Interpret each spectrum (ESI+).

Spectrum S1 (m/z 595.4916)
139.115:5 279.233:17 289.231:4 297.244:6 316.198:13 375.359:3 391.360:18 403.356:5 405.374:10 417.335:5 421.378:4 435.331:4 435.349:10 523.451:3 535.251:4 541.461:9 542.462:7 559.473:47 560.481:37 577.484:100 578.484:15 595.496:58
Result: Precursor loses H2O to 577.484, 2 H2O to 559.473. Main product ions: 577.484 C36H65O5+, 559.473 C36H63O4+, 391.360 C26H47O2+. Likely formula C36H66O6 ([M+H]+, ion C36H67O6+). Estimated probability 0.86. Observed at 2.4 min.

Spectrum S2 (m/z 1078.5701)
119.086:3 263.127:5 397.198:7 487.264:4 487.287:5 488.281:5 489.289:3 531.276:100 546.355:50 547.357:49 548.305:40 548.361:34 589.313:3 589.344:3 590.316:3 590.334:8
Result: Ion formula probably C66H80NO12+. Another ion of the same compound would help confirm this. Some main peaks are unassigned, so the spectrum may be mixed. Observed at 2.2 min.

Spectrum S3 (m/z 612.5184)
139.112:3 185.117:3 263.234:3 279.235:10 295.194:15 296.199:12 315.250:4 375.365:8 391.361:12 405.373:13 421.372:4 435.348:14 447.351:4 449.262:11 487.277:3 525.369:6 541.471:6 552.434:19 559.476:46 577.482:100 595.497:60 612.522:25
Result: Precursor loses H2O + NH3 to 577.482. Assigned ions: 595.497 C36H67O6+, 577.482 C36H65O5+, 559.476 C36H63O4+, 405.373 C27H49O2+, 391.361 C26H47O2+, 375.365 C26H47O+. Likely formula C36H66O6 ([M+NH4]+, ion C36H70NO6+). Estimated probability 0.84. Observed at 2.2 min.

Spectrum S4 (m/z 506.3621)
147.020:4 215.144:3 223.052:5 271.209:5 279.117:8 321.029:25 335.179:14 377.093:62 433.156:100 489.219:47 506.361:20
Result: Ion formula probably C26H53NO6P+. Some main peaks are unassigned, so the spectrum may be mixed. Observed at 2.0 min.

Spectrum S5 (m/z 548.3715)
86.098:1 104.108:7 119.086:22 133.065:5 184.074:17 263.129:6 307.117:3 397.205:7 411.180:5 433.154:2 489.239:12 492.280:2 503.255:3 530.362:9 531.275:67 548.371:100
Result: Precursor loses H2O to 530.362. Composition C28H55NO7P+; not identified further. Observed at 2.0 min.

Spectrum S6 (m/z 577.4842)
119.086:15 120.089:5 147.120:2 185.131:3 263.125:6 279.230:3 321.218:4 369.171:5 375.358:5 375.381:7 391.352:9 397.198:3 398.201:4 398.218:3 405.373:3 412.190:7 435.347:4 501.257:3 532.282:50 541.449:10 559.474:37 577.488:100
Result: Precursor loses H2O to 559.474. Small ions: 119.086 C9H11+. No confident formula. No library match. Observed at 2.3 min.

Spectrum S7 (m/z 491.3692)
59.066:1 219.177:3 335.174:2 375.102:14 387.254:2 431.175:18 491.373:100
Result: Ion formula probably C28H52NaO5+. Another ion of the same compound would help confirm this. Observed at 1.4 min.

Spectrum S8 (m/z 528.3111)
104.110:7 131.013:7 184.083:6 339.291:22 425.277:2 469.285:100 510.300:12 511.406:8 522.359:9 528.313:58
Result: Precursor loses H2O to 510.300. Candidate ion formulas, none certain: C26H46N3O6S+ (73% of fragment height). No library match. Observed at 1.7 min.

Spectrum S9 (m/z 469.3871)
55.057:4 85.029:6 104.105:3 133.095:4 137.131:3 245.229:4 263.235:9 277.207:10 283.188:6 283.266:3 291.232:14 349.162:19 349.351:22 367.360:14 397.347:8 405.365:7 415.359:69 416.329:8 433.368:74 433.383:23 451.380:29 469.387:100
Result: Precursor loses 2 H2O to 433.368. Small ions: 85.029 C4H5O2+. Candidate ion formulas, none certain: C28H53O5+ (49% of fragment height). If right, neutral C28H52O5, [M+H]+. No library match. Observed at 1.5 min.

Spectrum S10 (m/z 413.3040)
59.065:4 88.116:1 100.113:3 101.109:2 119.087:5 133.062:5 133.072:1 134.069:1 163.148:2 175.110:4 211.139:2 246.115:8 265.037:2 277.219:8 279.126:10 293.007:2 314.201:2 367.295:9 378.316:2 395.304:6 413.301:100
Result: Small ions: 119.087 C9H11+, 100.113 C6H14N+. No confident formula. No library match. Observed at 1.2 min.

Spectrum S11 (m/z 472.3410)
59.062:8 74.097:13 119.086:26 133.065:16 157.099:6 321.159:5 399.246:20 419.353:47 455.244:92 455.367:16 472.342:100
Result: Small ions: 119.086 C9H11+, 74.097 C4H12N+, 59.062 C2H7N2+. No confident formula. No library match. Observed at 1.2 min.

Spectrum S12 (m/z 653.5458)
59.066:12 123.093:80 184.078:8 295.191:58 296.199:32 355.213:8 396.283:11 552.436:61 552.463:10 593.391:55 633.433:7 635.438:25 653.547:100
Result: Ion formula probably C38H73N2O6+. Another ion of the same compound would help confirm this. Estimated probability 0.72. Observed at 2.2 min.

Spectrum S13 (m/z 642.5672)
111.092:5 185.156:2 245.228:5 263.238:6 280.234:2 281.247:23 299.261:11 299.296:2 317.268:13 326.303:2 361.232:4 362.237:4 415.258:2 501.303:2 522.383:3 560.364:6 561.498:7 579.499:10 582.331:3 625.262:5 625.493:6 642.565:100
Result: Ion formula probably C38H76NO6+. Estimated probability 0.52. Observed at 2.7 min.

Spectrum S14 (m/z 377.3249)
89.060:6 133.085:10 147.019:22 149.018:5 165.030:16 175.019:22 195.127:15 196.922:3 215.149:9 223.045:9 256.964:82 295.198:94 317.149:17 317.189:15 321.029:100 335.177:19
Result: Ion formula probably C21H45O5+. Observed at 2.1 min.

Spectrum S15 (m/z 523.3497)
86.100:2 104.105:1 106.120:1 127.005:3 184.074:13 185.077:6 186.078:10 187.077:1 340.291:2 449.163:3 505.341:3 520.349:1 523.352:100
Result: Precursor loses H2O to 505.341. No confident formula. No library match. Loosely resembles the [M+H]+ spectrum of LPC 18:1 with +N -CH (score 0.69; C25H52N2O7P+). Observed at 1.2 min.

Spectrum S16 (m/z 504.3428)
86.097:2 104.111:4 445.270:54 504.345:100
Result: Precursor loses C3H9N to 445.270. Ion formula probably C24H52NNaO6P+. This spectrum alone may not be enough to confirm it. Estimated probability 0.62. Observed at 1.9 min.

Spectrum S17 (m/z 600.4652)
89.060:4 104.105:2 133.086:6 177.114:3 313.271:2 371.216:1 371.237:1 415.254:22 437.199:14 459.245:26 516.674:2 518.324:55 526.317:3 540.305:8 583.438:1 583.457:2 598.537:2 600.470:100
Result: Composition C30H66NO10+; not identified further. Observed at 1.5 min.

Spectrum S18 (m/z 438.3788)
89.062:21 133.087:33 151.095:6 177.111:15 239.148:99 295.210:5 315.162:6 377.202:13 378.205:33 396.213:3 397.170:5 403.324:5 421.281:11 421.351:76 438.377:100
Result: Precursor loses NH3 to 421.351. Composition C23H52NO6+; not identified further. A better scan would help confirm this. Observed at 2.2 min.

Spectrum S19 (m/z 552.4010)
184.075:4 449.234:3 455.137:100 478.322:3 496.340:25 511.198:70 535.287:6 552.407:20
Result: Precursor loses C4H8 to 496.340. Main product ions: 496.340 C24H51NO7P+, 184.075 C5H15NO4P+. Ion formula probably C28H59NO7P+. Some main peaks are unassigned, so the spectrum may be mixed. Observed at 2.0 min.

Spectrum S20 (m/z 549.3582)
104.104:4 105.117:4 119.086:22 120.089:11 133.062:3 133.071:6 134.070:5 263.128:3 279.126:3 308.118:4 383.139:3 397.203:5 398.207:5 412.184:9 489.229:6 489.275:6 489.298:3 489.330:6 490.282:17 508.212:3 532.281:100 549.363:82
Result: Precursor loses C3H9N to 490.282. Small ions: 119.086 C9H11+. No confident formula. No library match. Observed at 2.2 min.

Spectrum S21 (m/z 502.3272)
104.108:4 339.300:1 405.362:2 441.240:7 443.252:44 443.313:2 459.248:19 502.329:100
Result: Precursor loses C3H9N to 443.252. Likely the lipid LPC O-16:1 (C24H50NO6P, [M+Na]+). Estimated probability 0.83. Observed at 1.8 min.

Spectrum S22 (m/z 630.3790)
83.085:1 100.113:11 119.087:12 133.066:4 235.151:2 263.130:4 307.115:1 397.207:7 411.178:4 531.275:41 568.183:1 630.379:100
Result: Small ions: 119.087 C9H11+, 100.113 C6H14N+. No confident formula. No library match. Observed at 2.8 min.

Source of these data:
Sample metadata: run type: pooled QC; method: positive ion mode
Data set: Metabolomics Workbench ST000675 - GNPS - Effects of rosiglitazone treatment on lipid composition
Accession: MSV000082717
